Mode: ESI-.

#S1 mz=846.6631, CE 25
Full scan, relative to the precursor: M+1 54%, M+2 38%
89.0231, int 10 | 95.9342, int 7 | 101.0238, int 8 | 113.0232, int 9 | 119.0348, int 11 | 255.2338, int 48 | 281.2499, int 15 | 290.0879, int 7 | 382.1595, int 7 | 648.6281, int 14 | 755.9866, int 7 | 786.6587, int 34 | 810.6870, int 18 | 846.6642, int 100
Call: Ion formula C48H93ClNO8-; adduct and structure open. Another ion of the same compound would help confirm this. Elutes at 855 s.

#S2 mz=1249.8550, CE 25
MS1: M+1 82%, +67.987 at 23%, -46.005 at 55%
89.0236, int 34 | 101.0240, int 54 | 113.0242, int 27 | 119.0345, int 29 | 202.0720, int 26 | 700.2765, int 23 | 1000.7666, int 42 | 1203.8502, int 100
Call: Tentative composition C65H121N2O20-. Elutes at 856 s.
Peaks: 101.0240: C4H5O3-; 113.0242: C5H5O3-; 119.0345: C4H7O4-; 202.0720: C8H12NO5-; 1203.8502: C64H119N2O18- loss of CH2O2

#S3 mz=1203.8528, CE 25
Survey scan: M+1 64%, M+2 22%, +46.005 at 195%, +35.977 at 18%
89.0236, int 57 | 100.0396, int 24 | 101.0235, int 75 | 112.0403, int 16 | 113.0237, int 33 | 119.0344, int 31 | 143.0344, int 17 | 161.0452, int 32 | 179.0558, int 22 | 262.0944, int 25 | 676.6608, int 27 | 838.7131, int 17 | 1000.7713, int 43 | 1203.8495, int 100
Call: Tentative composition C64H119N2O18-. Another ion of the same compound would help confirm this. Elutes at 857 s.

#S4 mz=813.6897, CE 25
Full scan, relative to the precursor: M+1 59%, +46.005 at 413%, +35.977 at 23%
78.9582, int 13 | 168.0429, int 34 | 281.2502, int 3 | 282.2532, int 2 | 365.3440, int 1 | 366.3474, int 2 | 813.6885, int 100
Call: A weak lead: SM 42:1;O2, C47H95N2O6P, [M-H]-. Elutes at 859 s.
Peaks: 168.0429: C4H11NO4P-; 281.2502: C18H33O2-; 813.6885: precursor

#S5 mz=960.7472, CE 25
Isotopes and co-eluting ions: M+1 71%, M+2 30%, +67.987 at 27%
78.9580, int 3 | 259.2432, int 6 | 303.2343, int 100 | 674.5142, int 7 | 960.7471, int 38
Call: Tentatively CCCCCC=CCC=CCC=CCC=CCCCC(=O)OC(COC=CCCCCCCCCCCCCCCCCCC)COP(=O)(O)OCCNC(=O)CCCCCCCCCCC or a related isomer (C57H104NO8P, [M-H]-). Elutes at 860 s.
Candidates for C57H104NO8P [M-H]-, with the chance of each: 0.30 CCCCCC=CCC=CCC=CCC=CCCCC(=O)OC(COC=CCCCCCCCCCCCCCC)COP(=O)(O)OCCNC(=O)CCCCCCCCCCCCCCC; 0.10 CCC=CCC=CCC=CCC=CCCCCCCC(=O)OC(COC=CCCCCCCCCCCCCCCCC)COP(=O)(O)OCCNC(=O)CCCCCCCCCCCCC; 0.08 CCCCCC=CCC=CCC=CCC=CCCCC(=O)OC(COC=CCCCCCCCCCCCC)COP(=O)(O)OCCNC(=O)CCCCCCCCCCCCCCCCC; 0.04 CCCCCC=CCC=CCC=CCC=CCCCC(=O)OC(COC=CCCCCCCCCCCCCCCCCCC)COP(=O)(O)OCCNC(=O)CCCCCCCCCCC; 0.03 CCCCCC=CCC=CCC=CCC=CCCCC(=O)OC(COC=CCCCCCCCCCCCCCCCCCCCC)COP(=O)(O)OCCNC(=O)CCCCCCCCC; 0.45 none of these
Peaks: 259.2432: C19H31-; 303.2343: C20H31O2-; 674.5142: C37H73NO7P-; 960.7471: precursor

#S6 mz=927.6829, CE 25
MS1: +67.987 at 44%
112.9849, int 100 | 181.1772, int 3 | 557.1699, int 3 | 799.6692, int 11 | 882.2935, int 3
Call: Tentative composition C49H97N2NaO10P-. Another ion of the same compound would help confirm this. Elutes at 861 s.

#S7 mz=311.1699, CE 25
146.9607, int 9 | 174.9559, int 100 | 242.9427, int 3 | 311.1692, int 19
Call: Tentative composition C17H27O3S-. The call may need more than this one scan. Some main peaks are unassigned, so the spectrum may be mixed. The spectrum may be mixed. Elutes at 862 s.

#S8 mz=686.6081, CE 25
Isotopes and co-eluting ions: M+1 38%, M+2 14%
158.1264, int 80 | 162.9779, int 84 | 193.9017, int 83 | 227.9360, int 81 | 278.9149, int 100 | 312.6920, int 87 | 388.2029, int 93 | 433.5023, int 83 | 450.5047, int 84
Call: Reads as inorganic or metal-containing ion. Elutes at 863 s.

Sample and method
Organism or sample type: Homo sapiens
Mass spectrometer: ABI Sciex 6600 TripleTOF
Preparation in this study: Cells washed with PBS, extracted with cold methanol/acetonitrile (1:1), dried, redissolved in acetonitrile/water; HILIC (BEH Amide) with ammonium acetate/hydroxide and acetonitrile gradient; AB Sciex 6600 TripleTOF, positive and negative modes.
Sample metadata: genotype: circLARP2 knockout; material: Cultured cells; strain: PLC/PRF/5 (PLC) hepatocellular carcinoma cell line; chromatography: HILIC; ACQUITY UPLC BEH Amide (100 x 2.1mm,1.7um)
Study: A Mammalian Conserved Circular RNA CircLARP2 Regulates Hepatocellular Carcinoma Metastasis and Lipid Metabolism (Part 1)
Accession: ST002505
